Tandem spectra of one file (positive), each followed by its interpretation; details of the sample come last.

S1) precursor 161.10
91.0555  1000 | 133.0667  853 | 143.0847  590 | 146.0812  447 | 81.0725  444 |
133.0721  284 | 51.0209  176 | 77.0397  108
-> Formula: undetermined. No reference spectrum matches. RT = 19.0 min

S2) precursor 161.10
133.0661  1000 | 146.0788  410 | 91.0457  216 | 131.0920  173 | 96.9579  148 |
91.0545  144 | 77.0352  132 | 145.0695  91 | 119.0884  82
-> Formula: undetermined. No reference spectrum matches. RT = 19.0 min

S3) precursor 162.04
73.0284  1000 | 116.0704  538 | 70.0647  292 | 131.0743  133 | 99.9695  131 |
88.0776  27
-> By mass alone: 73.0284 C3H5O2+. Formula: undetermined. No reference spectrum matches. RT = 19.0 min

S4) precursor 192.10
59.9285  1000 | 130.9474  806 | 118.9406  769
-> Reads as inorganic or metal-containing ion. This scan alone may not settle the call. Estimated probability 0.78. RT = 19.0 min

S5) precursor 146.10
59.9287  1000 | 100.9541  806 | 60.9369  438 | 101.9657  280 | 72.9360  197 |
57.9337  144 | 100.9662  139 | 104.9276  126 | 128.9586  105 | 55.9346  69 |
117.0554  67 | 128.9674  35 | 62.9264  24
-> Reads as inorganic or metal-containing ion. Estimated probability 0.80. RT = 19.0 min

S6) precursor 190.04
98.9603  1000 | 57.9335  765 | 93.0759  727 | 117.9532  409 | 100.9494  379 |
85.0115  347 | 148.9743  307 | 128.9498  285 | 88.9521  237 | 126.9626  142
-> Reads as inorganic or metal-containing ion. This scan alone may not settle the call. Estimated probability 0.78. RT = 19.0 min

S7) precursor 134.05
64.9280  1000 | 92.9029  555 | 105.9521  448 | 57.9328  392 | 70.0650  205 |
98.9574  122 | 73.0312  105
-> Reads as inorganic or metal-containing ion. Estimated probability 0.80. RT = 19.0 min

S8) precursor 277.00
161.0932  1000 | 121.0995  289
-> Reads as inorganic or metal-containing ion. This scan alone may not settle the call. Estimated probability 0.78. RT = 19.0 min

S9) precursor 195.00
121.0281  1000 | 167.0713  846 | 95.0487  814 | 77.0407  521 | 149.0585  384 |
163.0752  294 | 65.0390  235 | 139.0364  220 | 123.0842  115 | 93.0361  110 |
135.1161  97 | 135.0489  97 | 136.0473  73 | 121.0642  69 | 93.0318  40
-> By mass alone: 121.0281 C7H5O2+. Formula: undetermined. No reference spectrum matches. RT = 19.0 min

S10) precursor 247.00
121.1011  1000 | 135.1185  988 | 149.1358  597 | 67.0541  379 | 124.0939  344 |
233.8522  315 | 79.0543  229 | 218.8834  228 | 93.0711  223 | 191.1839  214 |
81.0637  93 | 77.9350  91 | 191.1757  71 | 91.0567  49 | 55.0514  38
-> Reads as inorganic or metal-containing ion. This scan alone may not settle the call. Estimated probability 0.78. RT = 19.0 min

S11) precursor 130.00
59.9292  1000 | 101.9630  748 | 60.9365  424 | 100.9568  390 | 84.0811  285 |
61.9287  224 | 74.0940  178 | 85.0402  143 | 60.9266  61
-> Reads as inorganic or metal-containing ion. Estimated probability 0.80. RT = 19.0 min

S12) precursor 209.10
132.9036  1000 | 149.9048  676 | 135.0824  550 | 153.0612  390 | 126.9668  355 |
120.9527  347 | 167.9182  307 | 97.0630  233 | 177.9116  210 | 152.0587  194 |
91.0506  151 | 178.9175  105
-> Reads as inorganic or metal-containing ion. This scan alone may not settle the call. Estimated probability 0.78. RT = 19.0 min

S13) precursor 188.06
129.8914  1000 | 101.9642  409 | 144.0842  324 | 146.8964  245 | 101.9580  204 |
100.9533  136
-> Reads as inorganic or metal-containing ion. Estimated probability 0.80. RT = 19.0 min

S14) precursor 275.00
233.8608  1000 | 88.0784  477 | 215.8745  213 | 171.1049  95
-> Reads as inorganic or metal-containing ion. This scan alone may not settle the call. Estimated probability 0.78. RT = 19.0 min

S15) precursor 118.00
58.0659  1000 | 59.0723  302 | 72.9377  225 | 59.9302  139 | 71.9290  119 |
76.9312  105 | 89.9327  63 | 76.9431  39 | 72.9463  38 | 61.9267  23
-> Reads as inorganic or metal-containing ion. This scan alone may not settle the call. Estimated probability 0.78. RT = 19.0 min

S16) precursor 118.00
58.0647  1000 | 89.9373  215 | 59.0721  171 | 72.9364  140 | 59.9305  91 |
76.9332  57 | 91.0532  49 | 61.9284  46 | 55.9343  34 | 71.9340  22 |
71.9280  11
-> Reads as inorganic or metal-containing ion. This scan alone may not settle the call. Estimated probability 0.78. RT = 19.0 min

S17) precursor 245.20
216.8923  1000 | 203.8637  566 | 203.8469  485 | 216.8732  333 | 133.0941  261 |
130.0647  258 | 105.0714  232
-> Reads as inorganic or metal-containing ion. This scan alone may not settle the call. Estimated probability 0.78. RT = 19.0 min

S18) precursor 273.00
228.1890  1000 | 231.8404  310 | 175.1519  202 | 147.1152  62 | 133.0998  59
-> Reads as inorganic or metal-containing ion. This scan alone may not settle the call. Estimated probability 0.78. RT = 19.0 min

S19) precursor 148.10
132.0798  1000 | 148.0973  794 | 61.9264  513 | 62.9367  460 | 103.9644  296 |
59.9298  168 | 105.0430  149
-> Reads as inorganic or metal-containing ion. This scan alone may not settle the call. Estimated probability 0.78. RT = 19.0 min

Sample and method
Organism: Mus musculus
MS platform: ABI Sciex 5600 TripleTOF
Sample metadata: genotype: Ahr heterozygous (Ahr+/-); treatment: none (chow diet); material: serum; chromatography: Reversed phase; ACQUITY UPLC BEH C18 (100 x 2.1mm,1.7um)
Study: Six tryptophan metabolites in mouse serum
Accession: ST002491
